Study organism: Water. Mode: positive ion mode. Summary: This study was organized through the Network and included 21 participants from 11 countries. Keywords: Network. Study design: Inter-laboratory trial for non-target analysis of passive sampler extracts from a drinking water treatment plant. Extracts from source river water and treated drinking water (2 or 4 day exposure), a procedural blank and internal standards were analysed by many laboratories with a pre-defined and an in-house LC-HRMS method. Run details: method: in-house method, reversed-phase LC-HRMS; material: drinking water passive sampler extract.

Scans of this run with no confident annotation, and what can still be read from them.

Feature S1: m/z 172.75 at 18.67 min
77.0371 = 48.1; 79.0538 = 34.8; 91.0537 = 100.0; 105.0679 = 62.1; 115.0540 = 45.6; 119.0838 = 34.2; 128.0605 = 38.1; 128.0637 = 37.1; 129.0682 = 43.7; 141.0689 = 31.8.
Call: No confident formula. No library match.

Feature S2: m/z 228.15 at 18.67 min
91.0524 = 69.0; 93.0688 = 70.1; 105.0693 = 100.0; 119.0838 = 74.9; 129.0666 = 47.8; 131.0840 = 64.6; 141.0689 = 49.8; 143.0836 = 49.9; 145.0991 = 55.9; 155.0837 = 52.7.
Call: No confident formula. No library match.

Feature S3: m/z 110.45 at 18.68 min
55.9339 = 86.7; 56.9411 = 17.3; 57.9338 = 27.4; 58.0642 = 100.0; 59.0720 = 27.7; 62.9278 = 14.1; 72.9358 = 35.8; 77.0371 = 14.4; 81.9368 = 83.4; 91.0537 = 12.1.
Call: No confident formula. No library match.

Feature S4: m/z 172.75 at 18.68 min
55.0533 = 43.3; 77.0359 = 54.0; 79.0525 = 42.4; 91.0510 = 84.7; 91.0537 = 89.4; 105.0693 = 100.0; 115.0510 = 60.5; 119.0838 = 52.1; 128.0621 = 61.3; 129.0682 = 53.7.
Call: No confident formula. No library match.

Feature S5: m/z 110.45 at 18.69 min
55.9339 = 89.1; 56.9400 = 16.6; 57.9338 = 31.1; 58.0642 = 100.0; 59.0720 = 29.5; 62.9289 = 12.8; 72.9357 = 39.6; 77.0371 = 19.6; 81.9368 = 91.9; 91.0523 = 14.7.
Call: No confident formula. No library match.

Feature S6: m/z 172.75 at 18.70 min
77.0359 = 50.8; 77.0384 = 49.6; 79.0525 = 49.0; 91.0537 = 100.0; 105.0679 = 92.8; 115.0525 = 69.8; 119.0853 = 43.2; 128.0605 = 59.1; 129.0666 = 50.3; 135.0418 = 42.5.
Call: No confident formula. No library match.

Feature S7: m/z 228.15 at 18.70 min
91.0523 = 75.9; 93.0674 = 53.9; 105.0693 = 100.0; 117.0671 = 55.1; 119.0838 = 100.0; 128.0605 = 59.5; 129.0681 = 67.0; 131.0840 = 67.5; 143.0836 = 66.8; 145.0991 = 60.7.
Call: No confident formula. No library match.

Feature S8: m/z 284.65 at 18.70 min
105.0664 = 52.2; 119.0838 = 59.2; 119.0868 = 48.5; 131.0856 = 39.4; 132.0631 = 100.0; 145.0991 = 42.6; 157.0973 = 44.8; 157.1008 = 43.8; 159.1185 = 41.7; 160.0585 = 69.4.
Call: No confident formula. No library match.

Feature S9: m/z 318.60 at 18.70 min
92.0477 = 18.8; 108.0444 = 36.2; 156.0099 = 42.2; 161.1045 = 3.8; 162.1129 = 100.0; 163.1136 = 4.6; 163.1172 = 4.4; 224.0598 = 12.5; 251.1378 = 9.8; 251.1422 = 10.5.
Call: By mass alone: 108.0444 C6H6NO+. No confident formula. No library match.

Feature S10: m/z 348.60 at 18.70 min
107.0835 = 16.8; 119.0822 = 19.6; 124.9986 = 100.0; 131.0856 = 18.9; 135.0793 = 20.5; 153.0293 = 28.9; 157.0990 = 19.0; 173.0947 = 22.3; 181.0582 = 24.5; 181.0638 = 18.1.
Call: By mass alone: 131.0856 C10H11+. No confident formula. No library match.

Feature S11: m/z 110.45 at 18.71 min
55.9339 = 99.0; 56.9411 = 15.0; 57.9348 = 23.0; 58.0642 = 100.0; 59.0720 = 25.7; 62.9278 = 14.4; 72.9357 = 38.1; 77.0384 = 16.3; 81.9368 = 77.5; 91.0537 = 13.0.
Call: No confident formula. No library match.

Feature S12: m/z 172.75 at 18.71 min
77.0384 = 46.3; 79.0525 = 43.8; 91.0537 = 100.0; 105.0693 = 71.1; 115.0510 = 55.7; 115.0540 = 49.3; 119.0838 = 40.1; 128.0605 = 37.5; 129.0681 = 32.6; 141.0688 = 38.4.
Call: No confident formula. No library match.

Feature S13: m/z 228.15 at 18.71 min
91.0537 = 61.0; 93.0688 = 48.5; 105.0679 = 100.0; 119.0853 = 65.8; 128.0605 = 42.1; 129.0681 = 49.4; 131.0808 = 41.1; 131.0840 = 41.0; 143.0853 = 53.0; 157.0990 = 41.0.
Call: By mass alone: 143.0853 C11H11+, 119.0853 C9H11+. No confident formula. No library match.

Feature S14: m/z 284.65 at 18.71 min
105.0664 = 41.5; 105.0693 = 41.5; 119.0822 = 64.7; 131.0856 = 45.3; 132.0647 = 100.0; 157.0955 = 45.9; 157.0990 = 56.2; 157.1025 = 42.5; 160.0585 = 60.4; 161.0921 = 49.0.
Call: No confident formula. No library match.

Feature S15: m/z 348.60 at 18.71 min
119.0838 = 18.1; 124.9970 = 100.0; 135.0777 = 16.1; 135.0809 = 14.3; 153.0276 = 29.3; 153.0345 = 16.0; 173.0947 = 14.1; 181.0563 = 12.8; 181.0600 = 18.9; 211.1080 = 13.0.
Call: By mass alone: 135.0809 C9H11O+. No confident formula. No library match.

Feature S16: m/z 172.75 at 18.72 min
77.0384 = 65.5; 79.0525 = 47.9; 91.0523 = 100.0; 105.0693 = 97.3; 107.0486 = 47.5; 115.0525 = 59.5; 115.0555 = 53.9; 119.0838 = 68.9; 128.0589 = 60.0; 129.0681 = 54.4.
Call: No confident formula. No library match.

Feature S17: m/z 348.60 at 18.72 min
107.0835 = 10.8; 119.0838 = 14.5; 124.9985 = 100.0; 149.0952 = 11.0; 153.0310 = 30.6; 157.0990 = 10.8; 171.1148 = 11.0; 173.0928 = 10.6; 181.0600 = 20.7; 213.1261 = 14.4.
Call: No confident formula. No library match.

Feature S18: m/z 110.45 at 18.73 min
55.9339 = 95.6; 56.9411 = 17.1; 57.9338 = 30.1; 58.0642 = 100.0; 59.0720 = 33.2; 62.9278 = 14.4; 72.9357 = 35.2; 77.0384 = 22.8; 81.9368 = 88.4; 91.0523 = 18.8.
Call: No confident formula. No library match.

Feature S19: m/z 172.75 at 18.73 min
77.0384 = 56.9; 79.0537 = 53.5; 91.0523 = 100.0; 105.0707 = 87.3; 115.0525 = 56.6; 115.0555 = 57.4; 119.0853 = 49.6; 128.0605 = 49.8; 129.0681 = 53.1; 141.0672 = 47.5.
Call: No confident formula. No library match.

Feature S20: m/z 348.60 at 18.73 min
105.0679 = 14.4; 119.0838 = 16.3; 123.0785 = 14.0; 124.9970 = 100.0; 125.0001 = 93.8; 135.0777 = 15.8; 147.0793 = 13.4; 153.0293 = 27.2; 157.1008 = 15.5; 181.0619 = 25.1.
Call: No confident formula. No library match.

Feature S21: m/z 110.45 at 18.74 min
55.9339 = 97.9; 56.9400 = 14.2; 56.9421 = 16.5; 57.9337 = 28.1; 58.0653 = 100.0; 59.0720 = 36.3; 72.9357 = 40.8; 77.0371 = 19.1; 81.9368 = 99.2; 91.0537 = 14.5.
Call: No confident formula. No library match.

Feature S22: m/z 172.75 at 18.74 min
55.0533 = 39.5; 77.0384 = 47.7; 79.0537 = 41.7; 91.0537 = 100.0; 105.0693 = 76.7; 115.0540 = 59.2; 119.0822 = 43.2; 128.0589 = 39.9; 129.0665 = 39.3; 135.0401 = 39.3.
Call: No confident formula. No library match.

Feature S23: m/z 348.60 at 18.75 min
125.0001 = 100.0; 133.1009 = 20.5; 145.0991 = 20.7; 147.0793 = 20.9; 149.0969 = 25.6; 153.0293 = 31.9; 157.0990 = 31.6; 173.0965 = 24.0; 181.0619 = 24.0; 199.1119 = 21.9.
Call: No confident formula. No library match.

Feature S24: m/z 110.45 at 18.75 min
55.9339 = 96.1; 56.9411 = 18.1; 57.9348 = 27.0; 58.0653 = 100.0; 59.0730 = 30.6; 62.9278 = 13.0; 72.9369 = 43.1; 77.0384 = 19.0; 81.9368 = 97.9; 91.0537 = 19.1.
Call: No confident formula. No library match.

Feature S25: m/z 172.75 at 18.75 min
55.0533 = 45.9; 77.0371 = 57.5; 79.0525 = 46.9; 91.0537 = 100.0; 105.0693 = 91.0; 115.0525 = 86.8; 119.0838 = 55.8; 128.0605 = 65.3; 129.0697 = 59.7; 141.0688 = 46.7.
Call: No confident formula. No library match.

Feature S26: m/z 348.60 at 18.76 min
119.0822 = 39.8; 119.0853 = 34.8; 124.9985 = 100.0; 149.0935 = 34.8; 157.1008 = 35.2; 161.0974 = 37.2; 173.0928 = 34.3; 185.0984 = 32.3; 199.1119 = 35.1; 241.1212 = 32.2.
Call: By mass alone: 119.0853 C9H11+. No confident formula. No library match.

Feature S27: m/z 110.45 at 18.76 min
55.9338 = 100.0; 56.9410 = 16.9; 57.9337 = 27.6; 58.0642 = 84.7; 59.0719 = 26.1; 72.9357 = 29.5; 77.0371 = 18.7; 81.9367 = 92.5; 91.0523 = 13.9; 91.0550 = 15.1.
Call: No confident formula. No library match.

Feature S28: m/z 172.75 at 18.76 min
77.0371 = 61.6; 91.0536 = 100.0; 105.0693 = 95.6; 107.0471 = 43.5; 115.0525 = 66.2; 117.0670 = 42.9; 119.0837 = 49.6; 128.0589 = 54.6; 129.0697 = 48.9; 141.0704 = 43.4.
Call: No confident formula. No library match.

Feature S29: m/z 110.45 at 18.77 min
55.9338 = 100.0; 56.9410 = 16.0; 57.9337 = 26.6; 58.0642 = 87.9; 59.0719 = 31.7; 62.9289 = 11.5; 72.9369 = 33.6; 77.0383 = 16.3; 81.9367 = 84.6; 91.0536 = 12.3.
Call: No confident formula. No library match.

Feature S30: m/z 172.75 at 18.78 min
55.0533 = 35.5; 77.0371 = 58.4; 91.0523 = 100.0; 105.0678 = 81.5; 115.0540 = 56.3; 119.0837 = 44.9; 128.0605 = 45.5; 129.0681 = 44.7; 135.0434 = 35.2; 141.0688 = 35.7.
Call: No confident formula. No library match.

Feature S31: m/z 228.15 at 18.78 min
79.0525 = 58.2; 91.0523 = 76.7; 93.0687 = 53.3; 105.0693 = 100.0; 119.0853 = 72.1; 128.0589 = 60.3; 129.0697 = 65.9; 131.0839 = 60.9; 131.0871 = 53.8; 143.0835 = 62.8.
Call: By mass alone: 129.0697 C10H9+, 119.0853 C9H11+. No confident formula. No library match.

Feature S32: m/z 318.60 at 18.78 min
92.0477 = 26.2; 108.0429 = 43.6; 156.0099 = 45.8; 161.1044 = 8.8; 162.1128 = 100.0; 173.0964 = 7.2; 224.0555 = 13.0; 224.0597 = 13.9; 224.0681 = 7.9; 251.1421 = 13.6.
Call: No confident formula. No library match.

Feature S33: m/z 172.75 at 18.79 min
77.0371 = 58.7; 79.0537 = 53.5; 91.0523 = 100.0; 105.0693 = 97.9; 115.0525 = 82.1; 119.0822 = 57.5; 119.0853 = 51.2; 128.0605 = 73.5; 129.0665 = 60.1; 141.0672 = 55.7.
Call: No confident formula. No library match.

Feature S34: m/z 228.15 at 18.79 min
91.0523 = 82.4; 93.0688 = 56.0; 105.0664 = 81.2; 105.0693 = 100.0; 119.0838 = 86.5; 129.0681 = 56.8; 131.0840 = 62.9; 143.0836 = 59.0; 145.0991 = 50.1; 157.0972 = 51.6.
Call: No confident formula. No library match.
